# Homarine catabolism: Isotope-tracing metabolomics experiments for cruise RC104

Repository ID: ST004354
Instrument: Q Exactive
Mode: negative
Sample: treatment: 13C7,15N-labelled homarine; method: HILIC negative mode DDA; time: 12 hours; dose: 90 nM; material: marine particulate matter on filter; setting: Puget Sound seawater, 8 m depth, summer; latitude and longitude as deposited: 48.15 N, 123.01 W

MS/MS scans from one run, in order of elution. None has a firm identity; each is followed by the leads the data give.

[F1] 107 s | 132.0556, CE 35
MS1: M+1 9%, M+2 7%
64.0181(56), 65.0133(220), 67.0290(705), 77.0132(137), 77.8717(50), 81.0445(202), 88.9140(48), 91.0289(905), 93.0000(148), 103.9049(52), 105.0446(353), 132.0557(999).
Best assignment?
Precursor loses HCN to 105.0446. Low-mass fragments fit 105.0446 C6H5N2-, 91.0289 C5H3N2-, 64.0181 C4H2N-.

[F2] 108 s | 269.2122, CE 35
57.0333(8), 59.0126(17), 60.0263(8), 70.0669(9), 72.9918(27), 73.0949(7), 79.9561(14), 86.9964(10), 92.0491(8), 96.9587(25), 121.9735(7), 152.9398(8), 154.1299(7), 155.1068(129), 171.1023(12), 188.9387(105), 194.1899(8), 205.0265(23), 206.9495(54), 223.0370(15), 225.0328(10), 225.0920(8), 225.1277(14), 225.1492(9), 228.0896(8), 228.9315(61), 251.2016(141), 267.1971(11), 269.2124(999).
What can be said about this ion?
Low-mass fragments fit 155.1068 C9H15O2-, 72.9918 C2HO3-, 59.0126 C2H3O2-, 57.0333 C3H5O-.

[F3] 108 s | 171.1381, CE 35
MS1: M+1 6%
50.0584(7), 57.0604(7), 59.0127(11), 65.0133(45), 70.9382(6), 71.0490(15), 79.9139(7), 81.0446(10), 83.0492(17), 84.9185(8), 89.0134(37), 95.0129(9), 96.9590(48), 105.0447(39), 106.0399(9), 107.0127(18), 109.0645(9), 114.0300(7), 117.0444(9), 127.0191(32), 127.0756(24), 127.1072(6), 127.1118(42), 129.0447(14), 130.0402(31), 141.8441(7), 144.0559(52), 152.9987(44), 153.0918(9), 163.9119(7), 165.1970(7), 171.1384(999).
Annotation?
Ion formula probably C10H19O2-. The call may need more than this one scan.

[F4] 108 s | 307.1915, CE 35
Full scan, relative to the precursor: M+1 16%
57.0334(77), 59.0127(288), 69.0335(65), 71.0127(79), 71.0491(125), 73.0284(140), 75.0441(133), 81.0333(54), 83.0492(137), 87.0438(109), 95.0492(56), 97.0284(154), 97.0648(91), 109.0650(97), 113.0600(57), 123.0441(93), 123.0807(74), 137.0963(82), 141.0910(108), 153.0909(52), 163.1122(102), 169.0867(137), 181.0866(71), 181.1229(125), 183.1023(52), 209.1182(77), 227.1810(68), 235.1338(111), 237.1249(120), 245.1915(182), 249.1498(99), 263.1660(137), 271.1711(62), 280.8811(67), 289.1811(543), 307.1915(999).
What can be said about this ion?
Low-mass fragments fit 141.0910 C8H13O2-, 137.0963 C9H13O-, 123.0807 C8H11O-, 123.0441 C7H7O2-, 113.0600 C6H9O2-, 109.0650 C7H9O-, 87.0438 C4H7O2-, 75.0441 C3H7O2-, 73.0284 C3H5O2-, 71.0127 C3H3O2-, 59.0127 C2H3O2-, 57.0334 C3H5O-.

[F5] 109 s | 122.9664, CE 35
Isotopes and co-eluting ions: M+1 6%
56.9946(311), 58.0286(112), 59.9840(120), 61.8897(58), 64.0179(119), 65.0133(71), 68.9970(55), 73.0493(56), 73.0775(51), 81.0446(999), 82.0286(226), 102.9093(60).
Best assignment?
No annotation.

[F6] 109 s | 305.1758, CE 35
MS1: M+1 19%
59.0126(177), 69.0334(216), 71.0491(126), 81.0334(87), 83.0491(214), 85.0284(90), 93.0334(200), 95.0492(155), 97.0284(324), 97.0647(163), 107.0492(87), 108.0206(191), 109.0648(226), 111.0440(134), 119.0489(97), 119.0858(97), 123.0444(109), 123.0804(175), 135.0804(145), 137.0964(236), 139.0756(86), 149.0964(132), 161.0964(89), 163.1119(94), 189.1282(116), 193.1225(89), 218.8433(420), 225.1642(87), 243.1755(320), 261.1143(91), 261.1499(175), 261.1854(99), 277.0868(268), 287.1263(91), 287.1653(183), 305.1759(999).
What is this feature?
Low-mass fragments fit 163.1119 C11H15O-, 149.0964 C10H13O-, 139.0756 C8H11O2-, 137.0964 C9H13O-, 135.0804 C9H11O-, 123.0804 C8H11O-, 123.0444 C7H7O2-, 119.0858 C9H11-, 111.0440 C6H7O2-, 109.0648 C7H9O-, 107.0492 C7H7O-, 95.0492 C6H7O-, 85.0284 C4H5O2-, 59.0126 C2H3O2-.

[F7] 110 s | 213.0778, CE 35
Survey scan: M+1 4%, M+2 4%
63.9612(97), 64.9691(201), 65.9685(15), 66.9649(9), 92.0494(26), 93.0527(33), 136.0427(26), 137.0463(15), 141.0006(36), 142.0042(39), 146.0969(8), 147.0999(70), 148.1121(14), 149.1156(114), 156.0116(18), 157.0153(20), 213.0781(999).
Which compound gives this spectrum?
Low-mass fragments fit 148.1121 C10H14N-, 92.0494 C6H6N-.

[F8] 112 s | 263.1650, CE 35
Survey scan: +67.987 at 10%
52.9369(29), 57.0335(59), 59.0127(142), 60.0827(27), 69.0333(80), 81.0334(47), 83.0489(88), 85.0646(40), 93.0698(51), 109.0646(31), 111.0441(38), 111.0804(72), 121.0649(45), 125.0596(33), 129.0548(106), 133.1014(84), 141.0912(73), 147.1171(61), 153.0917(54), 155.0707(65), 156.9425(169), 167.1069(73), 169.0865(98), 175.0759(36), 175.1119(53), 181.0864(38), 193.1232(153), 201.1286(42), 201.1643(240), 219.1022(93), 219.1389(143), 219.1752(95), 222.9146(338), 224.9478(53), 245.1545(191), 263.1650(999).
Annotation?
Low-mass fragments fit 167.1069 C10H15O2-, 147.1171 C11H15-, 141.0912 C8H13O2-, 133.1014 C10H13-, 129.0548 C6H9O3-, 125.0596 C7H9O2-, 121.0649 C8H9O-, 111.0804 C7H11O-, 111.0441 C6H7O2-, 93.0698 C7H9-, 59.0127 C2H3O2-, 57.0335 C3H5O-.

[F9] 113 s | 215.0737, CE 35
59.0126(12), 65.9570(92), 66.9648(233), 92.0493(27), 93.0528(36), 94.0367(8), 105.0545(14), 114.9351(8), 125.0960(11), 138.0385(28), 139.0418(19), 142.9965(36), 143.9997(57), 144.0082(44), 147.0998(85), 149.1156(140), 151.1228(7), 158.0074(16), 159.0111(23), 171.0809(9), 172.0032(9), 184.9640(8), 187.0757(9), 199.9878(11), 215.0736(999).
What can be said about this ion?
Low-mass fragments fit 105.0545 C4H9O3-, 59.0126 C2H3O2-.

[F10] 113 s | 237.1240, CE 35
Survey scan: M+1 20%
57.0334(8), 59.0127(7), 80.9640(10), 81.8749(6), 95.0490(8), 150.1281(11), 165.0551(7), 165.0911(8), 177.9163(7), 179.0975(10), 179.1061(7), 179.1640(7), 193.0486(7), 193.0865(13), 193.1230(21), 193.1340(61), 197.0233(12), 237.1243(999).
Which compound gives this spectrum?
Low-mass fragments fit 165.0911 C10H13O2-, 150.1281 C10H16N-, 59.0127 C2H3O2-, 57.0334 C3H5O-.

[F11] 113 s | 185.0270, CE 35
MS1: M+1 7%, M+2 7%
65.0133(6), 79.9562(85), 80.9640(8) <HO3S->, 93.0133(6), 108.0205(6), 113.0197(23), 121.0649(52) <C8H9O- loss of O2S>, 123.0804(7), 141.0912(12), 141.1275(10), 157.0100(6), 170.0035(52) <C7H6O3S-•>, 185.0271(999) <C8H9O3S- precursor>.
What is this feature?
C8H9O3S-; most likely C8H10O3S as [M-H]-. No structure assigned. Likely class: Benzene and substituted derivatives. Estimated probability 0.87.
Ranked candidates for C8H10O3S [M-H]-: 2-ethylbenzenesulfonic acid, CCc1ccccc1S(=O)(=O)O: 38%; 4-ethylphenylsulfonic acid, CCc1ccc(S(=O)(=O)O)cc1: 13%; other: 49%

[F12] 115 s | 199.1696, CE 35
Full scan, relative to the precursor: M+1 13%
61.9771(15), 71.0490(17) <C4H7O->, 80.0721(16), 80.1098(16), 100.0033(13), 127.1124(19) <C8H15O- loss of C4H8O>, 137.0965(15) <C9H13O- loss of C3H10O>, 155.0309(22), 155.1069(181) <C9H15O2- loss of C3H8>, 199.1698(999) <C12H23O2- precursor>.
Annotation?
Ion formula probably C12H23O2-. Estimated probability 0.79.

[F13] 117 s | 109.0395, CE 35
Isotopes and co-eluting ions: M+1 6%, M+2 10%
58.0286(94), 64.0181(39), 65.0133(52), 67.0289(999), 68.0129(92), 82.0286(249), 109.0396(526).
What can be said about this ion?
Precursor loses HCN to 82.0286, C2H2O to 67.0289. Low-mass fragments fit 82.0286 C4H4NO-, 68.0129 C3H2NO-, 67.0289 C3H3N2-.

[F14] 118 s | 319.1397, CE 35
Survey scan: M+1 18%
71.0127(999) <C3H3O2->, 319.1385(57) <C14H23O8- precursor>.
What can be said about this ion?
Ion formula probably C14H23O8-. Estimated probability 0.76.
Ranked candidates for C14H24O8 [M-H]-: C=CC(=O)OCCOCCOCCOCCOCCC(=O)O: 14%; other: 86%

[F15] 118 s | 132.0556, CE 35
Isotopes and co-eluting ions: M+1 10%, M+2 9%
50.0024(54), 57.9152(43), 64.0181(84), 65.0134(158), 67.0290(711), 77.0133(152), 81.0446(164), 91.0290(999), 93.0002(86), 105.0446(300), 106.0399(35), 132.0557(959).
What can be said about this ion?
Precursor loses HCN to 105.0446. Low-mass fragments fit 105.0446 C6H5N2-, 91.0290 C5H3N2-, 64.0181 C4H2N-.

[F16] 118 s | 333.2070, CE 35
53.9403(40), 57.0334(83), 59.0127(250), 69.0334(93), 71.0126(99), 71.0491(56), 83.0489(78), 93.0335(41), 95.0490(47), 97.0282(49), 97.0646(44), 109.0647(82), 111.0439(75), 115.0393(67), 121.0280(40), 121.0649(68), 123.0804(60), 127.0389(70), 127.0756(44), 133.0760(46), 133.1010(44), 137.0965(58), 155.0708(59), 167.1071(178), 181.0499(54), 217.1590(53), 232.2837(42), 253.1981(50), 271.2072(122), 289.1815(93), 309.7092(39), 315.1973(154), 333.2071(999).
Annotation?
Low-mass fragments fit 137.0965 C9H13O-, 133.1010 C10H13-, 133.0760 C8H9N2-, 127.0756 C7H11O2-, 127.0389 C6H7O3-, 123.0804 C8H11O-, 121.0649 C8H9O-, 115.0393 C5H7O3-, 109.0647 C7H9O-, 71.0126 C3H3O2-, 59.0127 C2H3O2-, 57.0334 C3H5O-.
